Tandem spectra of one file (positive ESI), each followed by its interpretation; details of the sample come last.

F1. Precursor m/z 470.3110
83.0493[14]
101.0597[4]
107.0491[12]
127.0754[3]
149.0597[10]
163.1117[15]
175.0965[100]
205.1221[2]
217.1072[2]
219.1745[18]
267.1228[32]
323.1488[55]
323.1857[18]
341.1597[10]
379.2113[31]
C25H44NO7+; most likely C25H40O7 as [M+NH4]+. No structure assigned. Confidence 0.84. Elutes at 10.1 min.
Peak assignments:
83.0493 = C5H7O+
101.0597 = C5H9O2+
107.0491 = C7H7O+
149.0597 = C9H9O2+
163.1117 = C11H15O+
175.0965 = C8H15O4+
219.1745 = C15H23O+
267.1228 = C14H19O5+
323.1857 = C18H27O5+ (loss of C7H17NO2)
341.1597 = C17H25O7+ (loss of C8H19N)
Chance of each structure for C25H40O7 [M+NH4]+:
20% CCC(=O)OCC(CO)(CO)COC(=O)CCc1cc(C(C)(C)C)c(O)c(C(C)(C)C)c1 (in silico)
80% none of these

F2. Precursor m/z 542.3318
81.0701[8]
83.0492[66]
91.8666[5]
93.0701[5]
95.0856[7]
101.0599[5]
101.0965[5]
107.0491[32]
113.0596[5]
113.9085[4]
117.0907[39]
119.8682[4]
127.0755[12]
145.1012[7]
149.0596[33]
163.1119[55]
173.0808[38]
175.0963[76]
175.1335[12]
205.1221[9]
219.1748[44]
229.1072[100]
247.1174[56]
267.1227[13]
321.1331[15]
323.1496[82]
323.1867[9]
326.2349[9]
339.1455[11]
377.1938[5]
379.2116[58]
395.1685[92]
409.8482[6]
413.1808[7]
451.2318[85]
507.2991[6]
Fragments with one fitting formula: 173.0808 C8H13O4+, 163.1119 C11H15O+, 145.1012 C11H13+, 127.0755 C7H11O2+, 117.0907 C6H13O2+, 107.0491 C7H7O+, 95.0856 C7H11+, 83.0492 C5H7O+, 81.0701 C6H9+. Elutes at 10.1 min.

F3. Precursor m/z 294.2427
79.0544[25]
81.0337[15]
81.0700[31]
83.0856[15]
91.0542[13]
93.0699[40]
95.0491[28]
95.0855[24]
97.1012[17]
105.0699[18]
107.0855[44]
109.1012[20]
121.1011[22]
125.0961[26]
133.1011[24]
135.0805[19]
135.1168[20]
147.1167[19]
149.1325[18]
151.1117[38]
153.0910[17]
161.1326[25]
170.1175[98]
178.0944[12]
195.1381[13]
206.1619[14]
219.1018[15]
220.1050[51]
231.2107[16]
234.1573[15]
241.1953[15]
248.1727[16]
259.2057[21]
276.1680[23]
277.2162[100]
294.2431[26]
A weak lead: FA 18:3;O amide, C18H31NO2, [M+H]+. Confidence 0.80. Elutes at 10.2 min.
Peak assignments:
79.0544 = C6H7+
81.0337 = C5H5O+
81.0700 = C6H9+
83.0856 = C6H11+
91.0542 = C7H7+
93.0699 = C7H9+
95.0491 = C6H7O+ (loss of C12H25NO)
95.0855 = C7H11+ (loss of C11H21NO2)
97.1012 = C7H13+ (loss of C11H19NO2)
105.0699 = C8H9+ (loss of C10H23NO2)
107.0855 = C8H11+ (loss of C10H21NO2)
109.1012 = C8H13+ (loss of C10H19NO2)
121.1011 = C9H13+ (loss of C9H19NO2)
125.0961 = C8H13O+ (loss of C10H19NO)
133.1011 = C10H13+ (loss of C8H19NO2)
135.0805 = C9H11O+ (loss of C9H21NO)
135.1168 = C10H15+ (loss of C8H17NO2)
147.1167 = C11H15+ (loss of C7H17NO2)
149.1325 = C11H17+ (loss of C7H15NO2)
151.1117 = C10H15O+ (loss of C8H17NO)
153.0910 = C9H13O2+ (loss of C9H19N)
161.1326 = C12H17+ (loss of C6H15NO2)
170.1175 = C9H16NO2+ (loss of C9H16)
195.1381 = C12H19O2+ (loss of C6H13N)
231.2107 = C17H27+ (loss of CH5NO2)
241.1953 = C18H25+ (loss of 2 H2O + NH3)
259.2057 = C18H27O+ (loss of H2O + NH3)
277.2162 = C18H29O2+ (loss of NH3)
294.2431 = C18H32NO2+ (precursor)

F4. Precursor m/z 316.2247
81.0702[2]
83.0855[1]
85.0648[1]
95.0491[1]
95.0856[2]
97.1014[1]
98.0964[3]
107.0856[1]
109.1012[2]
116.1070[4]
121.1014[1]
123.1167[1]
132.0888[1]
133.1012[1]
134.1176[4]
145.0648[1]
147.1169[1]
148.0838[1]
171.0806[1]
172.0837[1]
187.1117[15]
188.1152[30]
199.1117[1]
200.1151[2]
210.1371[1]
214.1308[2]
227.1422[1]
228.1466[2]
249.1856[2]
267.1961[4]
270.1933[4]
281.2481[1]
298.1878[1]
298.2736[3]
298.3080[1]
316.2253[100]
Composition C18H31NNaO2+; not identified further. Another ion of the same compound would help confirm this. Elutes at 10.2 min.

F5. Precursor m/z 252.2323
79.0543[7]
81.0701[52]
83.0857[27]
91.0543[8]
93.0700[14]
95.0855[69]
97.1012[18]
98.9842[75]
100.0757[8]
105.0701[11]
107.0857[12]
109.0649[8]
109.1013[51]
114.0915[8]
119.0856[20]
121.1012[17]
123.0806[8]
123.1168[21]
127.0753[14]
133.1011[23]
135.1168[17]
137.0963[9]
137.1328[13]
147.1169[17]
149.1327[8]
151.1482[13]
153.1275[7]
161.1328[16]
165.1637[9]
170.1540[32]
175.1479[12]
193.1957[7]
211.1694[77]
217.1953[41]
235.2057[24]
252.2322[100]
Composition C16H30NO+; not identified further. Confidence 1.00. Elutes at 10.2 min.
Peak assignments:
79.0543 = C6H7+ (loss of C10H23NO)
81.0701 = C6H9+ (loss of C10H21NO)
83.0857 = C6H11+ (loss of C10H19NO)
91.0543 = C7H7+ (loss of C9H23NO)
93.0700 = C7H9+ (loss of C9H21NO)
95.0855 = C7H11+ (loss of C9H19NO)
97.1012 = C7H13+ (loss of C9H17NO)
100.0757 = C5H10NO+ (loss of C11H20)
105.0701 = C8H9+ (loss of C8H21NO)
107.0857 = C8H11+ (loss of C8H19NO)
109.0649 = C7H9O+ (loss of C9H21N)
109.1013 = C8H13+ (loss of C8H17NO)
114.0915 = C6H12NO+ (loss of C10H18)
119.0856 = C9H11+ (loss of C7H19NO)
121.1012 = C9H13+ (loss of C7H17NO)
123.0806 = C8H11O+ (loss of C8H19N)
123.1168 = C9H15+ (loss of C7H15NO)
133.1011 = C10H13+ (loss of C6H17NO)
135.1168 = C10H15+ (loss of C6H15NO)
137.0963 = C9H13O+ (loss of C7H17N)
137.1328 = C10H17+ (loss of C6H13NO)
149.1327 = C11H17+ (loss of C5H13NO)
151.1482 = C11H19+ (loss of C5H11NO)
153.1275 = C10H17O+ (loss of C6H13N)
165.1637 = C12H21+ (loss of C4H9NO)
170.1540 = C10H20NO+ (loss of C6H10)
175.1479 = C13H19+ (loss of C3H11NO)
193.1957 = C14H25+ (loss of C2H5NO)
217.1953 = C16H25+ (loss of H2O + NH3)
235.2057 = C16H27O+ (loss of NH3)
252.2322 = C16H30NO+ (precursor)

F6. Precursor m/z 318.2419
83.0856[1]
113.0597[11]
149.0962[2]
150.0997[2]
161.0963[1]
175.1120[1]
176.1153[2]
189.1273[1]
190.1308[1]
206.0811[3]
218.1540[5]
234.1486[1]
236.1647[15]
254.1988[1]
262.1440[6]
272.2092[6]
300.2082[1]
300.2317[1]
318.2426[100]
Fragments with one fitting formula: 149.0962 C10H13O+, 113.0597 C6H9O2+, 83.0856 C6H11+. Elutes at 10.2 min.

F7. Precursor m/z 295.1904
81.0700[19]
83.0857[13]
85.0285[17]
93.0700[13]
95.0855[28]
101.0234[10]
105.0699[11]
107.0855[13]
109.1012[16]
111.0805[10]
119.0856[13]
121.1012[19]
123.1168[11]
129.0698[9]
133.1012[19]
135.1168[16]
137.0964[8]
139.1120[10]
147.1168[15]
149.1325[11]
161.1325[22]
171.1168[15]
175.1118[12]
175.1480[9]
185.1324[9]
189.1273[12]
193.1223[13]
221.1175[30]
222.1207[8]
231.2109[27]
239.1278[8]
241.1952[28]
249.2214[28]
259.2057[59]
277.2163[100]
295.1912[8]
Composition C17H27O4+; not identified further. Confidence 0.94. Elutes at 10.2 min.
Peak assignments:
81.0700 = C6H9+
83.0857 = C6H11+
85.0285 = C4H5O2+
93.0700 = C7H9+
95.0855 = C7H11+
101.0234 = C4H5O3+ (loss of C13H22O)
105.0699 = C8H9+ (loss of C9H18O4)
107.0855 = C8H11+ (loss of C9H16O4)
109.1012 = C8H13+ (loss of C9H14O4)
111.0805 = C7H11O+ (loss of C10H16O3)
119.0856 = C9H11+ (loss of C8H16O4)
121.1012 = C9H13+ (loss of C8H14O4)
123.1168 = C9H15+ (loss of C8H12O4)
129.0698 = C10H9+ (loss of C7H18O4)
133.1012 = C10H13+ (loss of C7H14O4)
135.1168 = C10H15+ (loss of C7H12O4)
137.0964 = C9H13O+ (loss of C8H14O3)
139.1120 = C9H15O+ (loss of C8H12O3)
147.1168 = C11H15+ (loss of C6H12O4)
149.1325 = C11H17+ (loss of C6H10O4)
161.1325 = C12H17+ (loss of C5H10O4)
175.1118 = C12H15O+ (loss of C5H12O3)
175.1480 = C13H19+ (loss of C4H8O4)
185.1324 = C14H17+ (loss of C3H10O4)
189.1273 = C13H17O+ (loss of C4H10O3)
193.1223 = C12H17O2+ (loss of C5H10O2)
221.1175 = C13H17O3+ (loss of C4H10O)
239.1278 = C13H19O4+ (loss of C4H8)
295.1912 = C17H27O4+ (precursor)

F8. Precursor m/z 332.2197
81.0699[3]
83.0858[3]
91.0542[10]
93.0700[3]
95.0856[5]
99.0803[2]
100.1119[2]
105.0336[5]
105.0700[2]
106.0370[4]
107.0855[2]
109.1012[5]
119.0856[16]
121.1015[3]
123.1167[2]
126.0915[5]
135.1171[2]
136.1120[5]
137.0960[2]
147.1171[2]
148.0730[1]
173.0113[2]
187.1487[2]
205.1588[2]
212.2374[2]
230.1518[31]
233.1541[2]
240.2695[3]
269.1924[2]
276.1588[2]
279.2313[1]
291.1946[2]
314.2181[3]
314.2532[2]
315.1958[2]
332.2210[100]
C18H31NNaO3+; most likely C18H31NO3 as [M+Na]+. No structure assigned. Another ion of the same compound would help confirm this. Confidence 0.86. Elutes at 10.3 min.
Peak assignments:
81.0699 = C6H9+
83.0858 = C6H11+
91.0542 = C7H7+
93.0700 = C7H9+
95.0856 = C7H11+
99.0803 = C6H11O+
100.1119 = C6H14N+
105.0336 = C7H5O+
105.0700 = C8H9+
107.0855 = C8H11+
109.1012 = C8H13+
119.0856 = C9H11+
121.1015 = C9H13+
123.1167 = C9H15+
126.0915 = C7H12NO+
135.1171 = C10H15+ (loss of C8H16NNaO3)
136.1120 = C9H14N+ (loss of C9H17NaO3)
137.0960 = C9H13O+ (loss of C9H18NNaO2)
147.1171 = C11H15+ (loss of C7H16NNaO3)
148.0730 = C7H11NNaO+ (loss of C11H20O2)
187.1487 = C14H19+ (loss of C4H12NNaO3)
205.1588 = C14H21O+ (loss of C4H10NNaO2)
212.2374 = C14H30N+ (loss of C4HNaO3)
230.1518 = C13H21NNaO+ (loss of C5H10O2)
233.1541 = C15H21O2+ (loss of C3H10NNaO)
279.2313 = C18H31O2+ (loss of NNaO)
332.2210 = C18H31NNaO3+ (precursor)

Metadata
Source given for the study: environmental samples
Mass spectrometer: Q Exactive
Study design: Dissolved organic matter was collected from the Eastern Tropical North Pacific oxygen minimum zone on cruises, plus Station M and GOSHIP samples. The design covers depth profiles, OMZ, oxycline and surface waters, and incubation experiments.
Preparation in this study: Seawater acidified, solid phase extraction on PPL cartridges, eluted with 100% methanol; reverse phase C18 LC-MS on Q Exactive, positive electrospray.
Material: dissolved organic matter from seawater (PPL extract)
Extract: solid phase extraction (PPL), methanol
Method: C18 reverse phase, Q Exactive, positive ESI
Project: Lab ETNP 2017 and 2018
Accession: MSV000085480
